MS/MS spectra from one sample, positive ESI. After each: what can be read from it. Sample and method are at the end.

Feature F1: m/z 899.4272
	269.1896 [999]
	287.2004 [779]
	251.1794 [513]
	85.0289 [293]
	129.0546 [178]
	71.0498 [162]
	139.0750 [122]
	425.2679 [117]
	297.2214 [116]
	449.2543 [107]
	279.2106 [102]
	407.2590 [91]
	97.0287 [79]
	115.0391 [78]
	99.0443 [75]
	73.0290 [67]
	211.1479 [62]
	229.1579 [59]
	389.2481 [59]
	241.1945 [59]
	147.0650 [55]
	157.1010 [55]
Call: Tentative composition C44H67O19+. (p = 0.82). Retention 361 s.
Annotated peaks: 449.2543: C25H37O7+; 425.2679: C27H37O4+; 407.2590: C27H35O3+; 389.2481: C27H33O2+; 297.2214: C21H29O+; 287.2004: C19H27O2+; 279.2106: C21H27+; 269.1896: C19H25O+; 251.1794: C19H23+; 241.1945: C18H25+; 229.1579: C16H21O+; 211.1479: C16H19+; 157.1010: C12H13+; 147.0650: C6H11O4+; 139.0750: C8H11O2+; 129.0546: C6H9O3+; 115.0391: C5H7O3+; 99.0443: C5H7O2+; 97.0287: C5H5O2+; 85.0289: C4H5O2+; 73.0290: C3H5O2+; 71.0498: C4H7O+

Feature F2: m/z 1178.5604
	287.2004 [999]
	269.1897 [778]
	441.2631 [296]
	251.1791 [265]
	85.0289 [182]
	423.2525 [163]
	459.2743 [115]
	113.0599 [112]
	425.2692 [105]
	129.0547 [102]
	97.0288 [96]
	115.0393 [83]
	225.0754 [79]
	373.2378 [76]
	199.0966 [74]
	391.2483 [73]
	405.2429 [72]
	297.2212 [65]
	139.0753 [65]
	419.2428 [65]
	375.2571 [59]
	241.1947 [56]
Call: Likely formula C55H84O26 ([M+NH4]+, ion C55H88NO26+). This scan alone may not settle the call. (p = 0.91). Retention 349 s.
Annotated peaks: 459.2743: C27H39O6+; 441.2631: C27H37O5+; 425.2692: C27H37O4+; 423.2525: C27H35O4+; 419.2428: C24H35O6+; 405.2429: C27H33O3+; 391.2483: C23H35O5+; 373.2378: C23H33O4+; 297.2212: C21H29O+; 287.2004: C19H27O2+; 269.1897: C19H25O+; 251.1791: C19H23+; 241.1947: C18H25+; 225.0754: C11H13O5+; 199.0966: C10H15O4+; 139.0753: C8H11O2+; 129.0547: C6H9O3+; 115.0393: C5H7O3+; 113.0599: C6H9O2+; 97.0288: C5H5O2+; 85.0289: C4H5O2+

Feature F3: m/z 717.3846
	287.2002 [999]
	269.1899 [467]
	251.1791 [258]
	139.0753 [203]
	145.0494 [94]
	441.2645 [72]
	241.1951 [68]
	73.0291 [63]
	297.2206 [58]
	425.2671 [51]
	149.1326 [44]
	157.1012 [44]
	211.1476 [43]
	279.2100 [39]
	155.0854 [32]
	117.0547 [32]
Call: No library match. Ranked ion formulas (unconfirmed): C39H57O12+, score 0.72. Top candidate: [M+H]+ of C39H56O12. Under C39H57O12+: fragments: 441.2645 C27H37O5+, 425.2671 C27H37O4+, 297.2206 C21H29O+, 287.2002 C19H27O2+, 269.1899 C19H25O+, 251.1791 C19H23+, 241.1951 C18H25+, 211.1476 C16H19+, 157.1012 C12H13+, 149.1326 C11H17+, 145.0494 C6H9O4+, 139.0753 C8H11O2+, 73.0291 C3H5O2+. Retention 360 s.

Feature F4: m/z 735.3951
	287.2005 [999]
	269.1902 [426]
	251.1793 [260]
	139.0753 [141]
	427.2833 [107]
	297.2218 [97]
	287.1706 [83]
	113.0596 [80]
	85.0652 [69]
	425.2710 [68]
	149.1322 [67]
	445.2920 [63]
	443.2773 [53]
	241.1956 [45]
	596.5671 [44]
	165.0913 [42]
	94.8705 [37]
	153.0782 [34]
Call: Tentative composition C39H59O13+. (p = 0.64). Retention 354 s.
Annotated peaks: 427.2833: C27H39O4+; 297.2218: C21H29O+; 287.2005: C19H27O2+; 269.1902: C19H25O+; 251.1793: C19H23+; 241.1956: C18H25+; 165.0913: C10H13O2+; 149.1322: C11H17+; 139.0753: C8H11O2+; 113.0596: C6H9O2+; 85.0652: C5H9O+

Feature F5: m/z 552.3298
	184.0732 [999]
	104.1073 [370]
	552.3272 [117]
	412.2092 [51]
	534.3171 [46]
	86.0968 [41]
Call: Tentatively the lipid LPC 18:2;O2 (C26H50NO9P, [M+H]+). (p = 0.90). Retention 361 s.
Annotated peaks: 552.3272: C26H51NO9P+ precursor; 534.3171: C26H49NO8P+ (H2O lost); 412.2092: C17H35NO8P+; 184.0732: C5H15NO4P+; 104.1073: C5H14NO+; 86.0968: C5H12N+

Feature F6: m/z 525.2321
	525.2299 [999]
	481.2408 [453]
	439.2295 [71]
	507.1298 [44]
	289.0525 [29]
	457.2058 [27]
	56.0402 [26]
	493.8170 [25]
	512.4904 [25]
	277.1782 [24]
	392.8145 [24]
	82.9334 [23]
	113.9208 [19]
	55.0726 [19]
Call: Likely formula C24H38O11 ([M+Na]+, ion C24H38NaO11+). (p = 0.87). Retention 348 s.
Annotated peaks: 525.2299: C24H38NaO11+ precursor; 481.2408: C23H38NaO9+ (CO2 lost); 439.2295: C21H36NaO8+ (C3H2O3 lost); 289.0525: C9H14NaO9+; 277.1782: C15H26NaO3+

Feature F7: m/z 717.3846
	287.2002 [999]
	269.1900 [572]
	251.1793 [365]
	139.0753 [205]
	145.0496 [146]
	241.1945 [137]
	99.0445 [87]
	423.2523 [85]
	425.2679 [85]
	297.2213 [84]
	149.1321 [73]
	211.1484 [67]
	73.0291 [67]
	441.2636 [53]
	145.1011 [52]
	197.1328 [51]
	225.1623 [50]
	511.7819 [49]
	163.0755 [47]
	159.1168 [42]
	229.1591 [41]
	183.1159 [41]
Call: Tentative composition C39H57O12+. Another ion of the same compound would help confirm this. (p = 0.56). Retention 357 s.
Annotated peaks: 441.2636: C27H37O5+; 425.2679: C27H37O4+; 423.2523: C27H35O4+; 297.2213: C21H29O+; 287.2002: C19H27O2+; 269.1900: C19H25O+; 251.1793: C19H23+; 241.1945: C18H25+; 229.1591: C16H21O+; 211.1484: C16H19+; 197.1328: C15H17+; 183.1159: C14H15+; 163.0755: C10H11O2+; 159.1168: C12H15+; 149.1321: C11H17+; 145.1011: C11H13+; 145.0496: C6H9O4+; 139.0753: C8H11O2+; 99.0445: C5H7O2+; 73.0291: C3H5O2+

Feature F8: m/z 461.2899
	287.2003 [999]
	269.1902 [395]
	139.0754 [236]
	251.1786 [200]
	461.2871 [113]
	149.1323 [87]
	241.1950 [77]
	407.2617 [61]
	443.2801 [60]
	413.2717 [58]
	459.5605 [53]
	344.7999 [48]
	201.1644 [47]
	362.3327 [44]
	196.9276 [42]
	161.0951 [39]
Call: Likely formula C27H40O6 ([M+H]+, ion C27H41O6+). Likely class: Steroids and steroid derivatives. (p = 0.86). Retention 355 s.
Annotated peaks: 461.2871: C27H41O6+ precursor; 443.2801: C27H39O5+ (H2O lost); 287.2003: C19H27O2+; 269.1902: C19H25O+; 251.1786: C19H23+; 241.1950: C18H25+; 201.1644: C15H21+; 149.1323: C11H17+; 139.0754: C8H11O2+

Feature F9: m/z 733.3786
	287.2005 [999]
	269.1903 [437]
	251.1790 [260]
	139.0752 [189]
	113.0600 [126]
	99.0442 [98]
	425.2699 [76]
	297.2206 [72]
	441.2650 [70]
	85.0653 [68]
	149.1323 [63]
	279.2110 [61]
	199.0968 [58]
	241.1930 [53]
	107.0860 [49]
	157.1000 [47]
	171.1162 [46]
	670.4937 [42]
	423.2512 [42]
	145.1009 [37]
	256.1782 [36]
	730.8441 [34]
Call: Tentative composition C39H57O13+. (p = 0.54). Retention 351 s.
Annotated peaks: 441.2650: C27H37O5+; 425.2699: C27H37O4+; 297.2206: C21H29O+; 287.2005: C19H27O2+; 279.2110: C21H27+; 269.1903: C19H25O+; 251.1790: C19H23+; 199.0968: C10H15O4+; 171.1162: C13H15+; 149.1323: C11H17+; 139.0752: C8H11O2+; 113.0600: C6H9O2+; 107.0860: C8H11+; 99.0442: C5H7O2+; 85.0653: C5H9O+

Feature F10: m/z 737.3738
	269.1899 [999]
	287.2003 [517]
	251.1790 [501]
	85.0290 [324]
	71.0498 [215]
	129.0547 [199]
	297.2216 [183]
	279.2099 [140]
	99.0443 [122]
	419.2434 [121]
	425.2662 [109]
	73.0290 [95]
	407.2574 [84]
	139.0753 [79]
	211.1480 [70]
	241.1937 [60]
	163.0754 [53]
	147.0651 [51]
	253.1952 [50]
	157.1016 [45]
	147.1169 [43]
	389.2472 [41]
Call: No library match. Ranked ion formulas (unconfirmed): C38H57O14+, score 0.70. Top candidate: [M+H]+ of C38H56O14. Under C38H57O14+: assigned ions: 419.2434 C24H35O6+, 407.2574 C27H35O3+, 389.2472 C27H33O2+, 297.2216 C21H29O+, 287.2003 C19H27O2+, 279.2099 C21H27+, 269.1899 C19H25O+, 253.1952 C19H25+, 251.1790 C19H23+, 211.1480 C16H19+, 163.0754 C10H11O2+, 157.1016 C12H13+, 147.1169 C11H15+, 147.0651 C6H11O4+, 139.0753 C8H11O2+, 129.0547 C6H9O3+, 99.0443 C5H7O2+, 85.0290 C4H5O2+, 73.0290 C3H5O2+, 71.0498 C4H7O+. Retention 350 s.

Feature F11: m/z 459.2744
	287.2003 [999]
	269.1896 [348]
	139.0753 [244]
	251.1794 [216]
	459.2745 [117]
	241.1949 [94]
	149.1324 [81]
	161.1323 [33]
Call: Likely formula C27H38O6 ([M+H]+, ion C27H39O6+). Likely class: Steroids and steroid derivatives. (p = 0.86). Retention 363 s.
Annotated peaks: 459.2745: C27H39O6+ precursor; 287.2003: C19H27O2+; 269.1896: C19H25O+; 251.1794: C19H23+; 241.1949: C18H25+; 149.1324: C11H17+; 139.0753: C8H11O2+

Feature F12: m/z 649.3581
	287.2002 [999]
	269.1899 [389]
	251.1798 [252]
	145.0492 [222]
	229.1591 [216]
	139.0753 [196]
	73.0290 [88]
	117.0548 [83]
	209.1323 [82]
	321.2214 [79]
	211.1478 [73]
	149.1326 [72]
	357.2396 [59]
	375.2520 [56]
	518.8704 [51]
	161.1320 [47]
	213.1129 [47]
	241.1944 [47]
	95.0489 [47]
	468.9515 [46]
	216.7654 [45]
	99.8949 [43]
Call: Tentative composition C35H53O11+. (p = 0.81). Retention 361 s.
Annotated peaks: 375.2520: C23H35O4+; 321.2214: C23H29O+; 287.2002: C19H27O2+; 269.1899: C19H25O+; 251.1798: C19H23+; 241.1944: C18H25+; 229.1591: C16H21O+; 213.1129: C11H17O4+; 211.1478: C16H19+; 209.1323: C16H17+; 161.1320: C12H17+; 149.1326: C11H17+; 145.0492: C6H9O4+; 139.0753: C8H11O2+; 117.0548: C5H9O3+; 95.0489: C6H7O+; 73.0290: C3H5O2+

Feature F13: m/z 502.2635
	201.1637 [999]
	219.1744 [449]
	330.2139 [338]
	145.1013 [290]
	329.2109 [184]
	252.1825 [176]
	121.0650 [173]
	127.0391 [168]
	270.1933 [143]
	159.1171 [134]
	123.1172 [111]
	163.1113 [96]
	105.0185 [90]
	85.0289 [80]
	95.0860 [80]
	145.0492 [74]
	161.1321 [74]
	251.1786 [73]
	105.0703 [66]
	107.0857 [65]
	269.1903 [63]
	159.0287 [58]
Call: Tentative composition C24H40NO10+. (p = 0.82). Retention 364 s.
Annotated peaks: 329.2109: C21H29O3+; 269.1903: C19H25O+; 251.1786: C19H23+; 219.1744: C15H23O+; 201.1637: C15H21+; 163.1113: C11H15O+; 161.1321: C12H17+; 159.1171: C12H15+; 159.0287: C6H7O5+; 145.1013: C11H13+; 145.0492: C6H9O4+; 127.0391: C6H7O3+; 123.1172: C9H15+; 121.0650: C8H9O+; 107.0857: C8H11+; 105.0703: C8H9+; 105.0185: C3H5O4+; 95.0860: C7H11+; 85.0289: C4H5O2+

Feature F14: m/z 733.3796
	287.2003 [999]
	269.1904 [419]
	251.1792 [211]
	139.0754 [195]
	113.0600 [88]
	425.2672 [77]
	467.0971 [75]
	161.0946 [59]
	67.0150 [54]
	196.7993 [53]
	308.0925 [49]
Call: Tentative composition C39H57O13+. (p = 0.54). Retention 356 s.
Annotated peaks: 425.2672: C27H37O4+; 287.2003: C19H27O2+; 269.1904: C19H25O+; 251.1792: C19H23+; 139.0754: C8H11O2+; 113.0600: C6H9O2+

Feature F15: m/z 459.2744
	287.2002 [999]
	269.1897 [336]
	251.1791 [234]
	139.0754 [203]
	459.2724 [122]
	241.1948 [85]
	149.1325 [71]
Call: Likely formula C27H38O6 ([M+H]+, ion C27H39O6+). Likely class: Steroids and steroid derivatives. (p = 0.86). Retention 360 s.
Annotated peaks: 459.2724: C27H39O6+ precursor; 287.2002: C19H27O2+; 269.1897: C19H25O+; 251.1791: C19H23+; 241.1948: C18H25+; 149.1325: C11H17+; 139.0754: C8H11O2+

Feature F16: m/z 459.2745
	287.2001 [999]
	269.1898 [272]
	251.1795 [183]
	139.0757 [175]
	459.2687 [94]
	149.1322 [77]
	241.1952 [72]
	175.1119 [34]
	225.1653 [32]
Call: Likely formula C27H38O6 ([M+H]+, ion C27H39O6+). Likely class: Steroids and steroid derivatives. (p = 0.86). Retention 363 s.
Annotated peaks: 459.2687: C27H39O6+ precursor; 287.2001: C19H27O2+; 269.1898: C19H25O+; 251.1795: C19H23+; 241.1952: C18H25+; 149.1322: C11H17+; 139.0757: C8H11O2+

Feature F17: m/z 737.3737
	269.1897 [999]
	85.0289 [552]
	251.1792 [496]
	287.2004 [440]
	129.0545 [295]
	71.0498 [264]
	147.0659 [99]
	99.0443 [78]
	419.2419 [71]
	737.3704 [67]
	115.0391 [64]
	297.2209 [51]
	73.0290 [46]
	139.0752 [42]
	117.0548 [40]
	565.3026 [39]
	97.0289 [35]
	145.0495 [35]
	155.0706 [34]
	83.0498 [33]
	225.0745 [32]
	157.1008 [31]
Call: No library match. Ranked ion formulas (unconfirmed): C38H57O14+, score 0.65. Top candidate: [M+H]+ of C38H56O14. Under C38H57O14+: fragment formulas: 419.2419 C24H35O6+, 297.2209 C21H29O+, 287.2004 C19H27O2+, 269.1897 C19H25O+, 251.1792 C19H23+, 147.0659 C6H11O4+, 139.0752 C8H11O2+, 129.0545 C6H9O3+, 117.0548 C5H9O3+, 115.0391 C5H7O3+, 99.0443 C5H7O2+, 85.0289 C4H5O2+, 73.0290 C3H5O2+, 71.0498 C4H7O+. Retention 356 s.

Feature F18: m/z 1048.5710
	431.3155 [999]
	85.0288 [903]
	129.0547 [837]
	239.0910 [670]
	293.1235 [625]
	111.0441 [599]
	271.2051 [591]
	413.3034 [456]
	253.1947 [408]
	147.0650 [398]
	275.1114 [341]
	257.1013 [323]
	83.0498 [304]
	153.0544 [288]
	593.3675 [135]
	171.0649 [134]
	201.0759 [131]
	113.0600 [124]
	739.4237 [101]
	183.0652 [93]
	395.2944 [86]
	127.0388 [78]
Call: Likely Chonglou Saponin VII, CC1CCC2(OC1)OC1CC3C4CC=C5CC(OC6OC(CO)C(OC7OC(C)C(OC8OC(C)C(O)C(O)C8O)C(O)C7O)C(O)C6OC6OC(C)C(O)C(O)C6O)CCC5(C)C4CCC3(C)C1(O)C2C or a close isomer (C51H82O21, [M+NH4]+). Likely class: Steroids and steroid derivatives. (p = 0.81). Retention 354 s.
Annotated peaks: 739.4237: C39H63O13+; 593.3675: C33H53O9+; 431.3155: C27H43O4+; 413.3034: C27H41O3+; 395.2944: C27H39O2+; 293.1235: C12H21O8+; 271.2051: C19H27O+; 257.1013: C12H17O6+; 253.1947: C19H25+; 239.0910: C12H15O5+; 201.0759: C9H13O5+; 183.0652: C9H11O4+; 171.0649: C8H11O4+; 153.0544: C8H9O3+; 147.0650: C6H11O4+; 129.0547: C6H9O3+; 127.0388: C6H7O3+; 113.0600: C6H9O2+; 111.0441: C6H7O2+; 85.0288: C4H5O2+; 83.0498: C5H7O+

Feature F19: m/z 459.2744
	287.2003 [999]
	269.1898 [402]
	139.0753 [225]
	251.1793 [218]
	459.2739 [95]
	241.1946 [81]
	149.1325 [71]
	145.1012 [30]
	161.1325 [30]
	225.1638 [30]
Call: Likely formula C27H38O6 ([M+H]+, ion C27H39O6+). Likely class: Steroids and steroid derivatives. (p = 0.86). Retention 350 s.
Annotated peaks: 459.2739: C27H39O6+ precursor; 287.2003: C19H27O2+; 269.1898: C19H25O+; 251.1793: C19H23+; 241.1946: C18H25+; 149.1325: C11H17+; 139.0753: C8H11O2+

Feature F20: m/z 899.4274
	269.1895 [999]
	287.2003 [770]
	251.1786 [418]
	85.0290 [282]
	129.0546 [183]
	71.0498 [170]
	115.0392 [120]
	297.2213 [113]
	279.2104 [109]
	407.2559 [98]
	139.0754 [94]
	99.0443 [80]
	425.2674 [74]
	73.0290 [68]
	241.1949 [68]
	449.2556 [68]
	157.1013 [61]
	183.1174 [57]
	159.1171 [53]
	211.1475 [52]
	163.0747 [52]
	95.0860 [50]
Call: Tentative composition C44H67O19+. (p = 0.82). Retention 360 s.
Annotated peaks: 425.2674: C27H37O4+; 297.2213: C21H29O+; 287.2003: C19H27O2+; 279.2104: C21H27+; 269.1895: C19H25O+; 251.1786: C19H23+; 241.1949: C18H25+; 211.1475: C16H19+; 183.1174: C14H15+; 163.0747: C10H11O2+; 159.1171: C12H15+; 157.1013: C12H13+; 139.0754: C8H11O2+; 129.0546: C6H9O3+; 115.0392: C5H7O3+; 99.0443: C5H7O2+; 95.0860: C7H11+; 85.0290: C4H5O2+; 73.0290: C3H5O2+; 71.0498: C4H7O+

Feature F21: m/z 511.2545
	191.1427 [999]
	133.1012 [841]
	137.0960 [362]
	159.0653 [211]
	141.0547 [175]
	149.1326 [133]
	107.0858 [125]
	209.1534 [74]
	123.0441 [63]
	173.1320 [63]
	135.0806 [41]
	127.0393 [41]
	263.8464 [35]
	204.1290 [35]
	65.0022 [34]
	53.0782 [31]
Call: Tentative composition C26H39O10+. This scan alone may not settle the call. (p = 0.82). Retention 363 s.
Annotated peaks: 209.1534: C13H21O2+; 191.1427: C13H19O+; 173.1320: C13H17+; 159.0653: C7H11O4+; 149.1326: C11H17+; 141.0547: C7H9O3+; 137.0960: C9H13O+; 135.0806: C9H11O+; 133.1012: C10H13+; 127.0393: C6H7O3+; 123.0441: C7H7O2+; 107.0858: C8H11+

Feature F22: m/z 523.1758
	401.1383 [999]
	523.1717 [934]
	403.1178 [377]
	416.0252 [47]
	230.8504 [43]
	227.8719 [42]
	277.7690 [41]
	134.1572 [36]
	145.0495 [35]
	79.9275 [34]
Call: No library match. Ranked ion formulas (unconfirmed): C32H27O7+, score 0.12. Retention 361 s.

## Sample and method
Organism or sample type: Arisaema triphyllum
MS platform: Orbitrap Fusion
Material: stem
Setting: botanical garden, adult live plants
Project: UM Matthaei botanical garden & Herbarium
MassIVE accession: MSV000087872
